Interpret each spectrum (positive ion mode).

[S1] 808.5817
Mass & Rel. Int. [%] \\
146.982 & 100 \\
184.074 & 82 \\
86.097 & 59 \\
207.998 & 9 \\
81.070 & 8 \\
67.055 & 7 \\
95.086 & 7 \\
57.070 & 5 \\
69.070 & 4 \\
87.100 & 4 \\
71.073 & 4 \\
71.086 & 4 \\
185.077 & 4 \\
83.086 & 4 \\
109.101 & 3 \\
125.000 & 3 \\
Best ion formula, uncertain: C44H84NNaO8P+. Confidence 0.52. Elutes at 6.5 min.

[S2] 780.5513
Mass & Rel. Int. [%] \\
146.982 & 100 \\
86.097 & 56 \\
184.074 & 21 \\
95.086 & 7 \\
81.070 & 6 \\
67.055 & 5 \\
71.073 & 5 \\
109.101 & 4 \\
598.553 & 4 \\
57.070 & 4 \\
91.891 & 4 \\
Best ion formula, uncertain: C44H79NO8P+. Some main peaks are unassigned, so the spectrum may be mixed. Elutes at 6.5 min.

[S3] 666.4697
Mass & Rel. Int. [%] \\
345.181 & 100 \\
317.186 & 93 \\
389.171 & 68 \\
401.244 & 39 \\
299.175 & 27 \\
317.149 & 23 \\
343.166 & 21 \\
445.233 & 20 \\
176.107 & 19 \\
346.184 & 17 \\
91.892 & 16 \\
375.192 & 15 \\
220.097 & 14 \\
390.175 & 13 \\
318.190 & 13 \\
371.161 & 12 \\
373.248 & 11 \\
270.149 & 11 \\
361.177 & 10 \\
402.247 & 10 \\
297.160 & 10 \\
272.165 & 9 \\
Best ion formula, uncertain: C36H64N3O8+. Confidence 0.63. Elutes at 6.8 min.

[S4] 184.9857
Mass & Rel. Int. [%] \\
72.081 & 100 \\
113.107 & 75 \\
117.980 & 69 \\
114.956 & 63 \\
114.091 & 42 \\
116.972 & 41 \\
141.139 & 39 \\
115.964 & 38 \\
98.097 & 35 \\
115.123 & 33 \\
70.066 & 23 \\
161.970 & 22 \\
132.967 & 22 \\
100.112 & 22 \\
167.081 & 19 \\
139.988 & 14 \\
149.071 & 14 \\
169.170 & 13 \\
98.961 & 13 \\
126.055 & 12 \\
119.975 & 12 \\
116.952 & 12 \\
Likely inorganic or metal-containing ion. A better scan would help confirm this. Confidence 0.78. Elutes at 6.6 min.

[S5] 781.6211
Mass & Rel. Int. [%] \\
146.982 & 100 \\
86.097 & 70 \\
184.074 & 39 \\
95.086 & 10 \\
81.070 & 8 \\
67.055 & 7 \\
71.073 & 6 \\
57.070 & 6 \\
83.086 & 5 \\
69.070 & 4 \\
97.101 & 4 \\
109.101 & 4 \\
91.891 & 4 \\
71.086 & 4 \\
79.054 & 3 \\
Small ions: 95.086 C7H11+, 86.097 C5H12N+, 81.070 C6H9+, 67.055 C5H7+, 57.070 C4H9+. No confident formula. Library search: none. Elutes at 6.5 min.

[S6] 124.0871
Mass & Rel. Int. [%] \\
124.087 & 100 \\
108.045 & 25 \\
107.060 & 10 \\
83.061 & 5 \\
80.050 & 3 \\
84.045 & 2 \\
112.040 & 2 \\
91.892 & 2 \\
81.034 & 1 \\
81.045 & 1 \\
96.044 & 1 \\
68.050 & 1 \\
Precursor loses NH3 to 107.060. Fragment formulas: 107.060 C6H7N2+, 83.061 C4H7N2+, 80.050 C5H6N+. Likely formula C6H9N3 ([M+H]+, ion C6H10N3+). Elutes at 6.8 min.

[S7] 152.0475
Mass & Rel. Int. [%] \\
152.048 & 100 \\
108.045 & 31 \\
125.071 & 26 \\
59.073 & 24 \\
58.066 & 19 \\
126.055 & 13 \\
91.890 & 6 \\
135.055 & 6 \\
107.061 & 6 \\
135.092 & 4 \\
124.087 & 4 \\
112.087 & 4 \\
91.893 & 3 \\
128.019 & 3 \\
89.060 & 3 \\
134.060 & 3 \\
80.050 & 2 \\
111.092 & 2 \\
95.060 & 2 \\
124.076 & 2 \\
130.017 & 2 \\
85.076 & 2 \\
Best ion formula, uncertain: C6H11KNO+. This ion alone may not settle the call. Elutes at 6.6 min.

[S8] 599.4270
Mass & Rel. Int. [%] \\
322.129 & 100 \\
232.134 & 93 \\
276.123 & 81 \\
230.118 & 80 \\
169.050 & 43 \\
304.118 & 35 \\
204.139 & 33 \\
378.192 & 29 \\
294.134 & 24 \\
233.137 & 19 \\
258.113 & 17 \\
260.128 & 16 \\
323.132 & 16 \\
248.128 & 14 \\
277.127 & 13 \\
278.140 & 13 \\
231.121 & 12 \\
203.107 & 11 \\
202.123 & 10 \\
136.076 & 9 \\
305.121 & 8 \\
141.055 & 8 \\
Small ions: 169.050 C8H9O4+, 141.055 C7H9O3+, 136.076 C8H10NO+. No confident formula. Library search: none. Elutes at 6.8 min.

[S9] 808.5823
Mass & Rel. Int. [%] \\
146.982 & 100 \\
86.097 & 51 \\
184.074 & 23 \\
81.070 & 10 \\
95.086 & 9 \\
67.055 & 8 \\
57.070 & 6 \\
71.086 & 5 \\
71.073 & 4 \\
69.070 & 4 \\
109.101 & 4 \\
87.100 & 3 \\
Main product ions: 146.982 C2H5NaO4P+, 95.086 C7H11+, 86.097 C5H12N+, 81.070 C6H9+, 67.055 C5H7+, 57.070 C4H9+. Best ion formula, uncertain: C44H84NNaO8P+. Confidence 0.52. Elutes at 6.8 min.

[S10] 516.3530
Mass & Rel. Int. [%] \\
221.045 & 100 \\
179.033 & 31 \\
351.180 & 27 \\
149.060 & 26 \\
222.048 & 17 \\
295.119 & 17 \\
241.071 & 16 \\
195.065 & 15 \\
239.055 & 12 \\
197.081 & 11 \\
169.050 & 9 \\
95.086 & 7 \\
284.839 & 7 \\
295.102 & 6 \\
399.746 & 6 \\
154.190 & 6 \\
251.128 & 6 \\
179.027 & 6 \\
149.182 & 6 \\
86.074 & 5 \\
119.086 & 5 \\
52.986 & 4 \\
Fragments: 241.071 C11H13O6+, 239.055 C11H11O6+, 221.045 C11H9O5+, 195.065 C10H11O4+, 179.033 C9H7O4+, 149.060 C9H9O2+. Likely formula C27H46O8 ([M+NH4]+, ion C27H50NO8+). Confidence 0.80. Elutes at 6.8 min.

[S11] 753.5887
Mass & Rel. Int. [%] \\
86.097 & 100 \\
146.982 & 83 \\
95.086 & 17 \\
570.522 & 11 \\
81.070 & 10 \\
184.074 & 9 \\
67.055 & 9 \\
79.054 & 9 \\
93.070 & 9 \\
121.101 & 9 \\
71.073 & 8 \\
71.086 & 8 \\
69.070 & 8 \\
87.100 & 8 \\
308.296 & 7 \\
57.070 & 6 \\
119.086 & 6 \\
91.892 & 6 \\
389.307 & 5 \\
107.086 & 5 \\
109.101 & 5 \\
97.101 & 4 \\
Main product ions: 146.982 C2H5NaO4P+, 95.086 C7H11+, 86.097 C5H12N+. A weak lead: SM 36:1;O2, C41H83N2O6P, [M+Na]+. Confidence 0.54. Elutes at 6.8 min.

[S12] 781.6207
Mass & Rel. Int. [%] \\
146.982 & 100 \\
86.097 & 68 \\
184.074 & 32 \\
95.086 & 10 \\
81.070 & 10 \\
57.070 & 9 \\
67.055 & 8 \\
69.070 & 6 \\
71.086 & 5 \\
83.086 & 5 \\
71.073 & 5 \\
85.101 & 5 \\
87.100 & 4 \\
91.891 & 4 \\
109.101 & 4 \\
Small ions: 95.086 C7H11+, 86.097 C5H12N+, 81.070 C6H9+, 67.055 C5H7+, 57.070 C4H9+. No confident formula. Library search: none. Elutes at 6.9 min.

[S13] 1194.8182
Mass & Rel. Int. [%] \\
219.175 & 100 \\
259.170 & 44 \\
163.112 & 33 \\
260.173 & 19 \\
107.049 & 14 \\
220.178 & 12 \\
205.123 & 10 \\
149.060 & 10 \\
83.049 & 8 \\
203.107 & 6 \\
[M+NH4]+ of C73H108O12, probably Antioxidant 1010, CC(C)(C)c1cc(CCC(=O)OCC(COC(=O)CCc2cc(C(C)(C)C)c(O)c(C(C)(C)C)c2)(COC(=O)CCc2cc(C(C)(C)C)c(O)c(C(C)(C)C)c2)COC(=O)CCc2cc(C(C)(C)C)c(O)c(C(C)(C)C)c2)cc(C(C)(C)C)c1O. Confidence 0.73. Elutes at 6.7 min.
Structure candidates for C73H108O12 [M+NH4]+, most likely first: Antioxidant 1010, CC(C)(C)c1cc(CCC(=O)OCC(COC(=O)CCc2cc(C(C)(C)C)c(O)c(C(C)(C)C)c2)(COC(=O)CCc2cc(C(C)(C)C)c(O)c(C(C)(C)C)c2)COC(=O)CCc2cc(C(C)(C)C)c(O)c(C(C)(C)C)c2)cc(C(C)(C)C)c1O (0.73) | none of these (0.27)

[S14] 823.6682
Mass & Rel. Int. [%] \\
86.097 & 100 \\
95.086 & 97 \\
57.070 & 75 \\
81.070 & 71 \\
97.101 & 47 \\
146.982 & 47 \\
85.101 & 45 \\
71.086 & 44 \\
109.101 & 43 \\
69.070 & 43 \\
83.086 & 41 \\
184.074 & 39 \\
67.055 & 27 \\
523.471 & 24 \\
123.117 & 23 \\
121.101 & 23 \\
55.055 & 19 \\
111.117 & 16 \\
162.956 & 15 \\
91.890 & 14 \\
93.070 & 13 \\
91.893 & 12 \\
Small ions: 97.101 C7H13+, 95.086 C7H11+, 86.097 C5H12N+, 81.070 C6H9+, 57.070 C4H9+. No confident formula. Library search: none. Elutes at 6.9 min.

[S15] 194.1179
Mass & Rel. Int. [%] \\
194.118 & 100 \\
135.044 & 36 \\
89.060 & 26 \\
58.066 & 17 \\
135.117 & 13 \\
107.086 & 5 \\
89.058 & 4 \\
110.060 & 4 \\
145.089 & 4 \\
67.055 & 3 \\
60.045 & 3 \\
Precursor loses C3H9N to 135.044. Assigned ions: 135.117 C10H15+, 135.044 C8H7O2+, 58.066 C3H8N+. [M+H]+ of C11H15NO2; best candidate, uncertain: 1,3-Benzodioxolylbutanamine, CCC(N)Cc1ccc2c(c1)OCO2. Confidence 0.53. Elutes at 6.7 min.
Structure candidates, most likely first: 1,3-Benzodioxolylbutanamine, CCC(N)Cc1ccc2c(c1)OCO2 as [M+H]+ (0.53) | (3-carboxyphenyl)methyl-trimethylazanium, C[N+](C)(C)Cc1cccc(C(=O)O)c1 as [M]+ (0.05) | none of these (0.42)

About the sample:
Organism: Homo sapiens
Instrument: Q Exactive
Material: human milk
